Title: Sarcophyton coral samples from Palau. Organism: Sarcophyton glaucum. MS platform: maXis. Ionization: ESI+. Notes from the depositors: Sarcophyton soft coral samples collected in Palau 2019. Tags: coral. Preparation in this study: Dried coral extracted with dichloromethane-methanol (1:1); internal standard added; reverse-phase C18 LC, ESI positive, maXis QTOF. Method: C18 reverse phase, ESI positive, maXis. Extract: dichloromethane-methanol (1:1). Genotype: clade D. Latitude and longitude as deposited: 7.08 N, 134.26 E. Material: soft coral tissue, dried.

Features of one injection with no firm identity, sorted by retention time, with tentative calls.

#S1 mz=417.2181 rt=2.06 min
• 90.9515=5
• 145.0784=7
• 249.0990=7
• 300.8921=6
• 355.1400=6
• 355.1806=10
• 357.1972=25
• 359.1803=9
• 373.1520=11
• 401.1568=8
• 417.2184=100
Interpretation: Best ion formula, uncertain: C26H29N2O3+.

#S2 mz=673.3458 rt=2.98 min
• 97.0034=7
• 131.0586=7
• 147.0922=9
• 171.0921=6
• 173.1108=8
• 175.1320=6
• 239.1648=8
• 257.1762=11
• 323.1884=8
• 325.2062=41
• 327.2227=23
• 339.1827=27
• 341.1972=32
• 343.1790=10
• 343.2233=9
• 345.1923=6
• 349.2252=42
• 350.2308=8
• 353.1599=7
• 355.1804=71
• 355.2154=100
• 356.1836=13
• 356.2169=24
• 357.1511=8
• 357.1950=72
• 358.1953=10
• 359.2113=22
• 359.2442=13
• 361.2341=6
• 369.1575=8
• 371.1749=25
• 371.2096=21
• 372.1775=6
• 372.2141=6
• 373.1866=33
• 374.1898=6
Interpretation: Small ions: 171.0921 C11H11N2+, 147.0922 C9H11N2+.

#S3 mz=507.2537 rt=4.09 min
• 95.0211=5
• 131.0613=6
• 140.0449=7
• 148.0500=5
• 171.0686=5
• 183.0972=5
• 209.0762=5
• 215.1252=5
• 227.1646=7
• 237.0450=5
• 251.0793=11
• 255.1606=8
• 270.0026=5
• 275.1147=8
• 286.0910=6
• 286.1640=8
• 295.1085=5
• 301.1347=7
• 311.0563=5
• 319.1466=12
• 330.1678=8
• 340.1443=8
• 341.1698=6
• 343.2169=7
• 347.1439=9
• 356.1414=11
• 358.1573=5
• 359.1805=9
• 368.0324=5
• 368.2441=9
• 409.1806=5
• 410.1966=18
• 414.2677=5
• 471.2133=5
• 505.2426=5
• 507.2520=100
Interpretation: Small ions: 148.0500 C7H6N3O+, 140.0449 C5H6N3O2+.

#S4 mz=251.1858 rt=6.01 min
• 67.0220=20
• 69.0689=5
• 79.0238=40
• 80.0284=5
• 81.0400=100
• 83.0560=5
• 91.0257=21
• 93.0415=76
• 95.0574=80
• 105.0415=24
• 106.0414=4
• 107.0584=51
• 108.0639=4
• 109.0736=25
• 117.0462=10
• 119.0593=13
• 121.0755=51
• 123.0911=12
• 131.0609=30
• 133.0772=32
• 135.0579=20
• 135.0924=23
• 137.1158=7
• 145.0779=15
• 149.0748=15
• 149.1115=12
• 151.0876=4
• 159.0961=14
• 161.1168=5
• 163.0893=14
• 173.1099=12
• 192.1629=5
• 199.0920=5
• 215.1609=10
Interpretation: Small ions: 123.0911 C7H11N2+, 121.0755 C7H9N2+.

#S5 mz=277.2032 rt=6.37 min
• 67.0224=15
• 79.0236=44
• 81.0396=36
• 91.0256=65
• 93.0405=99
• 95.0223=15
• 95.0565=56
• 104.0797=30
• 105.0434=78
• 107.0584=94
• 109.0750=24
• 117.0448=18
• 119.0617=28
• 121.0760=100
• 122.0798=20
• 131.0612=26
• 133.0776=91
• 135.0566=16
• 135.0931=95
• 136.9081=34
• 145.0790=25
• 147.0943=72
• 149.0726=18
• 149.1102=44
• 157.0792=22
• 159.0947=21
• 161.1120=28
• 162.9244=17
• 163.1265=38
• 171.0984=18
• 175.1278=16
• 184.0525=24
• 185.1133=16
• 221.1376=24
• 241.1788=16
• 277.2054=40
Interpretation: Small ions: 121.0760 C7H9N2+, 117.0448 C7H5N2+.

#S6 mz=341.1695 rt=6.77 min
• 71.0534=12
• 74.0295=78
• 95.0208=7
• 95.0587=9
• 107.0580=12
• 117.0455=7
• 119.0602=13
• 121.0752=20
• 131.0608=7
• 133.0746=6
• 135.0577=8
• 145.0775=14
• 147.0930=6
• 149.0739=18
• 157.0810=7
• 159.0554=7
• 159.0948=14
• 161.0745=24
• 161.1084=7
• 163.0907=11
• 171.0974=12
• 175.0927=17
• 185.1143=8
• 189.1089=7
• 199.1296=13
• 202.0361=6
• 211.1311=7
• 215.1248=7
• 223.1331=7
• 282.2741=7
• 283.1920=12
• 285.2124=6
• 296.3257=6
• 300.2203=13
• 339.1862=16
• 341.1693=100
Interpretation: Small ions: 131.0608 C8H7N2+, 119.0602 C7H7N2+.

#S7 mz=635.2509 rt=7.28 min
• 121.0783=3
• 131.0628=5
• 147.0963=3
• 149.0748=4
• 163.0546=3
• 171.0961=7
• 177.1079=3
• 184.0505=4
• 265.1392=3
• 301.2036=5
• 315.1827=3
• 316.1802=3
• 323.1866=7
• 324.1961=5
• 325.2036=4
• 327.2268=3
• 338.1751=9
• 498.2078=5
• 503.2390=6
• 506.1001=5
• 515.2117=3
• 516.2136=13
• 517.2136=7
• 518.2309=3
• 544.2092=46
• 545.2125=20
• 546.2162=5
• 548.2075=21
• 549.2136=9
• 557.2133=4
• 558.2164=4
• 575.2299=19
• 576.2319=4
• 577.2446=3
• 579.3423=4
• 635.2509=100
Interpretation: Losses from the precursor: C2H4O2 to 575.2299. Small ions: 163.0546 C13H7+.

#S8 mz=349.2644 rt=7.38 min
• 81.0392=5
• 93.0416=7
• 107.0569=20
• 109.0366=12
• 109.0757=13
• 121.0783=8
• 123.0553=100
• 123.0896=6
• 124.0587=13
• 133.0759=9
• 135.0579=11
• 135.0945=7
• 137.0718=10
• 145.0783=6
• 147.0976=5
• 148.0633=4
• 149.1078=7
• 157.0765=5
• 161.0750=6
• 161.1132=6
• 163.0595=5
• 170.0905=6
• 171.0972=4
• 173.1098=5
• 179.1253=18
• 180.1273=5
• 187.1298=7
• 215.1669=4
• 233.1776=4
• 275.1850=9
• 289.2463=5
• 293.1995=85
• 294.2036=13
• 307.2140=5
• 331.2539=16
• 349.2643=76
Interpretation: Tentative formulas, best first: C16H37N4O2S+ (46% of fragment height). Losses from the precursor: H2O to 331.2539. Small ions: 149.1078 C9H13N2+, 133.0759 C8H9N2+, 123.0553 C6H7N2O+, 109.0757 C6H9N2+.
